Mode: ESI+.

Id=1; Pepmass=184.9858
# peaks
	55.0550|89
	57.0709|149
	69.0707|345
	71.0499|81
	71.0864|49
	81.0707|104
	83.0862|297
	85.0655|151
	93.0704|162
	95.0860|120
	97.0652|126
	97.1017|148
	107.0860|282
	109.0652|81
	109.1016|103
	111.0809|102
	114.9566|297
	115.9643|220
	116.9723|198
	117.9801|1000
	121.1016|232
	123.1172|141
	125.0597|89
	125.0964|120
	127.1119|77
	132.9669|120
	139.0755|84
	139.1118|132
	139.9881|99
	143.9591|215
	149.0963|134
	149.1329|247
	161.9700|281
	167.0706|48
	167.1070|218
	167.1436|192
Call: Unassigned. It comes off at 15.8 min.

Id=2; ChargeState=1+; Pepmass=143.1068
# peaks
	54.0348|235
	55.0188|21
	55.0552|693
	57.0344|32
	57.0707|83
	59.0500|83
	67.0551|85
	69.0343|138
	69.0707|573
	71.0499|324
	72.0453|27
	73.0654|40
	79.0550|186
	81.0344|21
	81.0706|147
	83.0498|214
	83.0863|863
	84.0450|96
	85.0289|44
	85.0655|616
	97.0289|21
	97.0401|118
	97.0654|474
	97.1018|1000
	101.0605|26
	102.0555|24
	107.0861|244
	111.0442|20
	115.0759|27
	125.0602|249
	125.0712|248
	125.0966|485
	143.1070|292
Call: Likely formula C8H14O2 ([M+H]+, ion C8H15O2+). It comes off at 15.9 min.
Peak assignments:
55.0552 = C4H7+
57.0707 = C4H9+
59.0500 = C3H7O+
67.0551 = C5H7+
69.0343 = C4H5O+
69.0707 = C5H9+
71.0499 = C4H7O+
79.0550 = C6H7+
81.0706 = C6H9+
83.0498 = C5H7O+
83.0863 = C6H11+
85.0289 = C4H5O2+
85.0655 = C5H9O+
97.0654 = C6H9O+
97.1018 = C7H13+
107.0861 = C8H11+
125.0966 = C8H13O+
143.1070 = C8H15O2+ (precursor)

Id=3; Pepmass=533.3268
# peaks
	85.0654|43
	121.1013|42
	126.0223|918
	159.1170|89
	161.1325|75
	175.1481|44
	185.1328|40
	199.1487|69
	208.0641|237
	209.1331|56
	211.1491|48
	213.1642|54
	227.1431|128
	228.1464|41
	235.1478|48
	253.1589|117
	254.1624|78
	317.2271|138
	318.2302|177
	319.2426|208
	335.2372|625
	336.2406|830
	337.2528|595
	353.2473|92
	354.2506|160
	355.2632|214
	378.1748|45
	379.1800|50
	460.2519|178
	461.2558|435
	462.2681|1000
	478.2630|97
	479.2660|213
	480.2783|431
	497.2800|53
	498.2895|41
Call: Tentatively taurohyocholic acid, CC(CCC(=O)NCCS(=O)(=O)O)C1CCC2C3C(O)C(O)C4CC(O)CCC4(C)C3CCC12C or a related isomer (C26H45NO7S, [M+NH4]+). Likely class: Steroids and steroid derivatives. It comes off at 15.9 min.
Peak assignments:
85.0654 = C5H9O+
121.1013 = C9H13+
126.0223 = C2H8NO3S+
159.1170 = C12H15+
161.1325 = C12H17+
175.1481 = C13H19+
185.1328 = C14H17+
199.1487 = C15H19+
208.0641 = C7H14NO4S+
211.1491 = C16H19+
213.1642 = C16H21+
227.1431 = C16H19O+
317.2271 = C16H33N2O2S+
318.2302 = C16H32NO5+
336.2406 = C16H34NO6+
354.2506 = C16H36NO7+
355.2632 = C24H35O2+
379.1800 = C17H31O7S+
460.2519 = C23H40O7S+•
462.2681 = C26H40NO4S+
480.2783 = C26H42NO5S+
498.2895 = C26H44NO6S+

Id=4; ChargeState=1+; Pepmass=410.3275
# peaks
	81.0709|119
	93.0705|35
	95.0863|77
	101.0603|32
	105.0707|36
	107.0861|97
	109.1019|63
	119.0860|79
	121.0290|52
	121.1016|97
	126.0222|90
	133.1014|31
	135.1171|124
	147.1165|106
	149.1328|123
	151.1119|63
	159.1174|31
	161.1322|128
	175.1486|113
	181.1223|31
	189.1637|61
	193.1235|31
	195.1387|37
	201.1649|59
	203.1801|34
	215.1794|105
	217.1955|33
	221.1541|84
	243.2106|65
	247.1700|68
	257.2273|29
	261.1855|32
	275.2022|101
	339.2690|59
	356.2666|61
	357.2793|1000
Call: [M+NH4]+ of C24H40O4; probably Deoxycholic acid, CC(CCC(=O)O)C1CCC2C3CCC4CC(O)CCC4(C)C3CC(O)C12C or a near isomer. Likely class: Steroids and steroid derivatives. It comes off at 15.9 min.
Peak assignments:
81.0709 = C6H9+
95.0863 = C7H11+
107.0861 = C8H11+
109.1019 = C8H13+
119.0860 = C9H11+
121.0290 = C7H5O2+
121.1016 = C9H13+
135.1171 = C10H15+
147.1165 = C11H15+
149.1328 = C11H17+
151.1119 = C10H15O+
161.1322 = C12H17+
175.1486 = C13H19+
189.1637 = C14H21+
201.1649 = C15H21+
215.1794 = C16H23+
221.1541 = C14H21O2+
339.2690 = C24H35O+
357.2793 = C24H37O2+
Possible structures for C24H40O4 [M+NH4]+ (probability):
40% Deoxycholic acid, CC(CCC(=O)O)C1CCC2C3CCC4CC(O)CCC4(C)C3CC(O)C12C
8% Hyodeoxycholic acid, CC(CCC(=O)O)C1CCC2C3CC(O)C4CC(O)CCC4(C)C3CCC12C
8% ChenoDeoxyCholic acid, CC(CCC(=O)O)C1CCC2C3C(O)CC4CC(O)CCC4(C)C3CCC12C
4% CC(CCC(=O)O)C1CCC2C3CCC4CC(O)CCC4(C)C3C(O)CC12C
4% 11beta,12beta-Dihydroxy-5beta-cholan-24-oic Acid, CC(CCC(=O)O)C1CCC2C3CCC4CCCCC4(C)C3C(O)C(O)C12C
36% none of these

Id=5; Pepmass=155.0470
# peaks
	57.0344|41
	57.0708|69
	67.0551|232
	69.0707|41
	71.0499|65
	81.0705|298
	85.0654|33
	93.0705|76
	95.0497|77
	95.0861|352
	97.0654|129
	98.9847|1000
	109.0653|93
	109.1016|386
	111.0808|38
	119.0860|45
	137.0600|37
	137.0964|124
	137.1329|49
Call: Neutral losses: C4H8 to 98.9847. By mass alone: 71.0499 C4H7O+, 67.0551 C5H7+, 57.0708 C4H9+. It comes off at 15.9 min.

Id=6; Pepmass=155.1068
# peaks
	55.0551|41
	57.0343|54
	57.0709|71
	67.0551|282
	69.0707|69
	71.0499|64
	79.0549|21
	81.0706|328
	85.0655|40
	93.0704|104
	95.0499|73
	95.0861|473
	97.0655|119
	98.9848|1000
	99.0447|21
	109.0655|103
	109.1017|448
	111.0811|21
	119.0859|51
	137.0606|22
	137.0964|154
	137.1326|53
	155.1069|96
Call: Likely formula C9H14O2 ([M+H]+, ion C9H15O2+). It comes off at 15.9 min.
Peak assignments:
55.0551 = C4H7+
57.0343 = C3H5O+
57.0709 = C4H9+
67.0551 = C5H7+
69.0707 = C5H9+
71.0499 = C4H7O+
81.0706 = C6H9+
93.0704 = C7H9+
95.0499 = C6H7O+
95.0861 = C7H11+
97.0655 = C6H9O+
109.0655 = C7H9O+
109.1017 = C8H13+
119.0859 = C9H11+
137.0964 = C9H13O+
155.1069 = C9H15O2+ (precursor)

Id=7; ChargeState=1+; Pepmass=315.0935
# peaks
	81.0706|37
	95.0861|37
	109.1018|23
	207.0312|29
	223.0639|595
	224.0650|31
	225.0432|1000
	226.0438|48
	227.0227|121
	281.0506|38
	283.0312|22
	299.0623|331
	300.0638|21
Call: Reads as siloxane background ion. It comes off at 15.9 min.

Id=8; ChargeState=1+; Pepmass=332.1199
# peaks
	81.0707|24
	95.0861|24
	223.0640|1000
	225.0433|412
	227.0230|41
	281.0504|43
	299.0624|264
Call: Reads as siloxane background ion. It comes off at 16.0 min.

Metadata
Organism or sample type: Mus musculus
MS platform: Q-Exactive
Study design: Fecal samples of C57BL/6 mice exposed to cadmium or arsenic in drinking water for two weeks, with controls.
Strain: C57BL/6
Method: nanoLC Q-Exactive positive DDA
Medium: drinking water
Time: 2 weeks exposure
Material: feces
Title: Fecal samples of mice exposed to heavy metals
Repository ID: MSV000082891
